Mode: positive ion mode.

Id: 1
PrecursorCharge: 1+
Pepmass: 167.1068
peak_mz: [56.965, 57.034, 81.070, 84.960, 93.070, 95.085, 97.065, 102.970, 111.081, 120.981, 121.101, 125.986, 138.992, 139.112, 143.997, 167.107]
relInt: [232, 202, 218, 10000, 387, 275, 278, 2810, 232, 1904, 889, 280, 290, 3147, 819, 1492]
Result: The ion is C10H15O2+. Much of the strong signal is not assigned to this ion. Retention 252 s.

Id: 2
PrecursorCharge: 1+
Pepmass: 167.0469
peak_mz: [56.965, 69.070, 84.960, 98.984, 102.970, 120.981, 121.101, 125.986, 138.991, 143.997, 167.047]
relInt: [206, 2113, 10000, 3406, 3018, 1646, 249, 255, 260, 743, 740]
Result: The ion is C10H8NaO+. This ion alone may not settle the call. Much of the strong signal is not assigned to this ion. Retention 199 s.

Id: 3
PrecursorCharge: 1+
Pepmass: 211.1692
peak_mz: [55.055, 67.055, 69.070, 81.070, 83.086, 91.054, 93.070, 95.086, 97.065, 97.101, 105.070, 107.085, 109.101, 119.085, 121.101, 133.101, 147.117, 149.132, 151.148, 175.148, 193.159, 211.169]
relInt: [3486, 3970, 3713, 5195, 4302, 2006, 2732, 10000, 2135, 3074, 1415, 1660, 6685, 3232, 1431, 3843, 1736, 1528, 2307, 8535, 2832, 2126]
assignment: ["C4H7+", "C5H7+", "C5H9+", "C6H9+", "C6H11+", "C7H7+", "C7H9+", "C7H11+", "C6H9O+", "C7H13+", "C8H9+", "C8H11+", "C8H13+", null, "C9H13+ loss of C4H10O2", "C10H13+ loss of C3H10O2", "C11H15+ loss of C2H8O2", "C11H17+ loss of C2H6O2", "C11H19+ loss of C2H4O2", "C13H19+ loss of 2 H2O", "C13H21O+ loss of H2O", "precursor"]
Result: Likely the lipid FA 13:1;O (C13H24O3, [M+H-H2O]+). Confidence 0.74. Retention 280 s.

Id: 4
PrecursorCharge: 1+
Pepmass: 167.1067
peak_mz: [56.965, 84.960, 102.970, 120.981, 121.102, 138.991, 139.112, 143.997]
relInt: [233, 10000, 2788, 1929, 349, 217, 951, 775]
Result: Tentative composition C10H15O2+. Much of the strong signal is not assigned to this ion. Retention 205 s.

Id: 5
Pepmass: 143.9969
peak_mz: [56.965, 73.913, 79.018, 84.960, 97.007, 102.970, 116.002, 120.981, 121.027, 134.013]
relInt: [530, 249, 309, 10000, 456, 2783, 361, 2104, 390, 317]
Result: Reads as calcium adduct ion (CaC4H5N2Na+). Confidence 0.80. Retention 238 s.

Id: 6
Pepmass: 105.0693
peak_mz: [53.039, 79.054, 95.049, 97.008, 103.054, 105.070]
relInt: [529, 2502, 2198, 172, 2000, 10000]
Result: The ion is C8H9+. Retention 264 s.

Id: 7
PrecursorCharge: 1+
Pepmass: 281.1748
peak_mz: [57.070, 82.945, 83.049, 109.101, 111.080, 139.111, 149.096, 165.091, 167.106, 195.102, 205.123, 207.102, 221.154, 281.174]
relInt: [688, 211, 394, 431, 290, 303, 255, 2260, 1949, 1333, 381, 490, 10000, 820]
assignment: ["C4H9+", null, null, "C8H13+", null, null, null, "C10H13O2+", "C10H15O2+", "C11H15O3+ loss of C5H10O", null, "C12H15O3+ loss of C4H10O", "C14H21O2+ loss of C2H4O2", "precursor"]
Result: Likely formula C16H24O4 ([M+H]+, ion C16H25O4+). Confidence 0.82. Retention 296 s.

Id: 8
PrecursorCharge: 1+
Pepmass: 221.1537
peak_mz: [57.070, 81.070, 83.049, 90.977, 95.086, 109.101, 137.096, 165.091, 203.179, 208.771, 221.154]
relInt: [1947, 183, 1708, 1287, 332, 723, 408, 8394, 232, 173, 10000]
assignment: ["C4H9+", null, "C5H7O+", null, null, "C8H13+", "C9H13O+ loss of C5H8O", "C10H13O2+ loss of C4H8", null, null, "precursor"]
Result: Likely formula C14H20O2 ([M+H]+, ion C14H21O2+). Confidence 0.84. Retention 297 s.
Ranked candidates for C14H20O2 [M+H]+: 2,6-Di-tert-butyl-1,4-benzoquinone, CC(C)(C)C1=CC(=O)C=C(C(C)(C)C)C1=O: 19%; CC(C)(C)C1=CC(=O)C(C(C)(C)C)=CC1=O: 11%; other: 70%

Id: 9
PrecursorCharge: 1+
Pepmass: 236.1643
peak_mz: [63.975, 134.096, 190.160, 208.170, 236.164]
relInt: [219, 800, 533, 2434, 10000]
assignment: [null, "C9H12N+", "C13H20N+ loss of CH2O2", "C13H22NO+ loss of CO", "precursor"]
Result: Likely formula C14H21NO2 ([M+H]+, ion C14H22NO2+). Confidence 0.73. Retention 252 s.
Ranked candidates for C14H21NO2 [M+H]+: 4,5-ditert-butylpyridine-2-carboxylic acid, CC(C)(C)c1cnc(C(=O)O)cc1C(C)(C)C: 9%; 6-(2-ethylhexyl)pyridine-2-carboxylic acid, CCCCC(CC)Cc1cccc(C(=O)O)n1: 5%; 5-octylpyridine-2-carboxylic acid, CCCCCCCCc1ccc(C(=O)O)nc1: 5%; other: 81%

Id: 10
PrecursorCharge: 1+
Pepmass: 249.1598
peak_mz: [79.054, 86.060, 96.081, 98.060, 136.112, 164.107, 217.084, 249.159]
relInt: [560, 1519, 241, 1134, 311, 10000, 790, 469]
assignment: ["C6H7+", "C4H8NO+", null, "C5H8NO+", null, "C10H14NO+ loss of C4H7NO", null, "precursor"]
Result: Likely formula C14H20N2O2 ([M+H]+, ion C14H21N2O2+). Confidence 0.84. Retention 177 s.

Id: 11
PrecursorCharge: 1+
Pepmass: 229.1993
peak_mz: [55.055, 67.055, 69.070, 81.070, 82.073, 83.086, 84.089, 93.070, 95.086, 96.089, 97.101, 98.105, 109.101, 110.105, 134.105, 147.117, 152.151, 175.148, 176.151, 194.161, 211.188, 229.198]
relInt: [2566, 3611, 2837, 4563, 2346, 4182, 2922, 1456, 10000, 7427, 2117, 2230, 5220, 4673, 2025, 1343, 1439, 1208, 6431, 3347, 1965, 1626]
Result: The ion is C13H26NO2+. What was isolated is the M+1 isotope of that ion. Confidence 0.98. Retention 287 s.

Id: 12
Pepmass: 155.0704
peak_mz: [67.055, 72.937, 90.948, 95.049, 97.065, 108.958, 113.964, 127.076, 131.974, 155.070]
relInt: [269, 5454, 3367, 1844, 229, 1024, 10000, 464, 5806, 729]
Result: The ion is C8H11O3+. Much of the strong signal is not assigned to this ion. Retention 266 s.

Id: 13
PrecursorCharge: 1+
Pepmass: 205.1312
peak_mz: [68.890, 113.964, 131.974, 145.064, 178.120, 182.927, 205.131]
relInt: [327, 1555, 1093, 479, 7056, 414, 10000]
assignment: [null, null, null, null, "C9H17NNaO+ loss of HCN", null, "precursor"]
Result: Tentative composition C10H18N2NaO+. Confidence 0.83. Retention 202 s.

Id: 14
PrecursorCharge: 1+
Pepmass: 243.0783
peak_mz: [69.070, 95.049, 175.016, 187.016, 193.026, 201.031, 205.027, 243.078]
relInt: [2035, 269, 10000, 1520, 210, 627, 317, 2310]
assignment: ["C5H9+", null, "C6H8O4P+ loss of C5H8", "C7H8O4P+ loss of C4H8", null, "C8H10O4P+ loss of C3H6", null, "precursor"]
Result: Likely formula C11H15O4P ([M+H]+, ion C11H16O4P+). Confidence 0.78. Retention 258 s.
Ranked candidates for C11H15O4P [M+H]+: CC1(C)COP(=O)(Oc2ccccc2)OC1: 49%; CC1(C)CCOP(=O)(Oc2ccccc2)O1: 8%; CC1CC(C)OP(=O)(Oc2ccccc2)O1: 3%; other: 40%

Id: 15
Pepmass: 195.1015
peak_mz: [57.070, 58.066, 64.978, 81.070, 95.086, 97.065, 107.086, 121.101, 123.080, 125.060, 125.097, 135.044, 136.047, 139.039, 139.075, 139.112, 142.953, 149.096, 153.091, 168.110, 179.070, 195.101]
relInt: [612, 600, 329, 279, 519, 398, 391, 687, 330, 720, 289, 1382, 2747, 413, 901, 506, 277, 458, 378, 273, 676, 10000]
assignment: ["C4H9+", null, null, "C6H9+", "C7H11+", "C6H9O+ loss of C5H6O2", "C8H11+ loss of C3H4O3", "C9H13+ loss of C2H2O3", "C8H11O+ loss of C3H4O2", "C7H9O2+ loss of C4H6O", "C8H13O+ loss of C3H2O2", "C8H7O2+ loss of C3H8O", null, "C7H7O3+ loss of C4H8", "C8H11O2+ loss of C3H4O", "C9H15O+ loss of C2O2", null, "C10H13O+ loss of CH2O2", "C9H13O2+ loss of C2H2O", null, "C10H11O3+ loss of CH4", "precursor"]
Result: Likely formula C11H14O3 ([M+H]+, ion C11H15O3+). Confidence 0.73. Retention 298 s.

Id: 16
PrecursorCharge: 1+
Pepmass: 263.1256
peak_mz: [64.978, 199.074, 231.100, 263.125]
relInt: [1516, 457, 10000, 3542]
assignment: [null, null, "C12H16NaO3+ loss of CH4O", "precursor"]
Result: Tentative composition C13H20NaO4+. Confidence 0.83. Retention 241 s.

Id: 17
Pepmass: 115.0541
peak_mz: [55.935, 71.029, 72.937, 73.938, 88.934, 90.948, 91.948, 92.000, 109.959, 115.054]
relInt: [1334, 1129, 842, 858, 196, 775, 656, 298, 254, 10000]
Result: Reads as inorganic or metal-containing ion. This scan alone may not settle the call. Confidence 0.78. Retention 264 s.

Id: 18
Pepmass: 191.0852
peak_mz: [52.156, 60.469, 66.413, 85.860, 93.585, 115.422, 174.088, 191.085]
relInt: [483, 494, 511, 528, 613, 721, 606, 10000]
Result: The ion is C15H11+. May be an in-source fragment. Retention 268 s.

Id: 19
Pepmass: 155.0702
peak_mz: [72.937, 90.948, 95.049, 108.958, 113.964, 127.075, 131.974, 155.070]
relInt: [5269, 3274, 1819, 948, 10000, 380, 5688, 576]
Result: The ion is C8H11O3+. Much of the strong signal is not assigned to this ion. Retention 295 s.

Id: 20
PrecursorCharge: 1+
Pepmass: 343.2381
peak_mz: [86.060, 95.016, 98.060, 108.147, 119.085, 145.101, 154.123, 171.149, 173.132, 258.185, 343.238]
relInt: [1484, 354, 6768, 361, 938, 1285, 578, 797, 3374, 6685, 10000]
assignment: ["C4H8NO+", null, "C5H8NO+", null, "C9H11+", "C11H13+", "C9H16NO+", "C9H19N2O+", "C13H17+", "C17H24NO+ loss of C4H7NO", "precursor"]
Result: Tentative composition C21H31N2O2+. This scan alone may not settle the call. Confidence 0.76. Retention 291 s.

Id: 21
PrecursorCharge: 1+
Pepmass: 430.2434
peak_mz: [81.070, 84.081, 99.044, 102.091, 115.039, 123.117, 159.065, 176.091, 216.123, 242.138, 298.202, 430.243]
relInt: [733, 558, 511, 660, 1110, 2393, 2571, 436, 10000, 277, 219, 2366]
assignment: ["C6H9+", "C5H10N+ tetrahydropyridinium (piperidine type)", "C5H7O2+", "C5H12NO+", "C5H7O3+ (*C(=O)CCC(=O)OC)", "C9H15+", "C7H11O4+ (*CCOC(=O)CCC(=O)OC)", "C7H14NO4+", "C10H18NO4+", null, null, "precursor"]
Result: Likely COC(=O)CCC(=O)OCCN1C(C)(C)CC(OC(=O)CCC(=O)OC)CC1(C)C (C21H35NO8, [M+H]+). Confidence 0.78. Retention 189 s.
Ranked candidates for C21H35NO8 [M+H]+: COC(=O)CCC(=O)OCCN1C(C)(C)CC(OC(=O)CCC(=O)OC)CC1(C)C: 78%; other: 22%

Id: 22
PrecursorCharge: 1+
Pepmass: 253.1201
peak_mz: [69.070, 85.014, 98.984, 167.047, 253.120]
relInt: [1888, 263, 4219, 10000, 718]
assignment: ["C5H9+", null, "H4O4P+", "C5H12O4P+ loss of C5H10O", "precursor"]
Result: Tentative composition C10H22O5P+. Confidence 0.71. Retention 199 s.
Ranked candidates for C10H21O5P [M+H]+: CC(C)(CO)COP1(=O)OCC(C)(C)CO1 (in silico): 14%; CCC(OP1(=O)OCC(C)(C)CO1)C(C)O: 7%; other: 79%

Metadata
Source given for the study: environmental samples
Mass spectrometer: Q Exactive
Study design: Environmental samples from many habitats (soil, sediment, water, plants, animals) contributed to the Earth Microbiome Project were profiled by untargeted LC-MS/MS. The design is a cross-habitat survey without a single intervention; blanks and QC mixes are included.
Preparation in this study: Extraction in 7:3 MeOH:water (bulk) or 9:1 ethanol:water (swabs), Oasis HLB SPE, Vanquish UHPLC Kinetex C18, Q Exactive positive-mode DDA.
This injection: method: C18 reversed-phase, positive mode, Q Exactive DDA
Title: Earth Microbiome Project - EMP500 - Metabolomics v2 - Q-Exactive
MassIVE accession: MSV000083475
